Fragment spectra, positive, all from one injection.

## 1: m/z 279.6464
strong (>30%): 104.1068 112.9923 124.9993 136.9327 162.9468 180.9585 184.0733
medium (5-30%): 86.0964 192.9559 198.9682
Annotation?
No confident formula. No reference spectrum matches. It comes off at 384 s.

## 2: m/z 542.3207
strong (>30%): 104.1074 [C5H14NO+] 184.0724 483.2464 [C23H41NaO7P+ loss of C3H9N]
medium (5-30%): 86.0966 [C5H12N+] 123.0402 [C5H8NaO2+] 146.9826 421.1211 459.3289 484.2512 542.3175 [precursor]
Best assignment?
Likely the lipid LPC 18:2 (C26H50NO7P, [M+Na]+). Confidence 0.76. It comes off at 386 s.

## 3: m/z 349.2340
strong (>30%): 349.2340 [precursor]
medium (5-30%): 109.0644 [C7H9O+] 123.0816 [C8H11O+] 293.1336
weak (<5%): 93.0706 [C7H9+] 95.0869 [C7H11+] 149.1305 163.0746 [C10H11O2+] 305.1449 347.1845
Best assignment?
Best ion formula, uncertain: C21H33O4+. A better scan would help confirm this. Confidence 0.68. It comes off at 388 s.
Possible structures for C21H32O4 [M+H]+ (probability): Alfadolone, CC12CC(=O)C3C(CCC4CC(O)CCC43C)C1CCC2C(=O)CO, p=9%; 5beta-dihydrocorticosterone, CC12CC(O)C3C(CCC4CC(=O)CCC43C)C1CCC2C(=O)CO, p=5%; CC12CCC(=O)C=C1CCC1C2CCC2(C)C(CC(O)(O)O)CCC12, p=3%; something else, p=83%

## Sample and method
Species: Mus musculus
Acquired on: maXis
Preparation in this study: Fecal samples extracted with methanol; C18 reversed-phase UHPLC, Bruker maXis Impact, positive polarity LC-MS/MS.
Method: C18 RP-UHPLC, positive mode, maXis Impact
Material: feces
Extract: methanol
Study: SEED Mouse Fecal
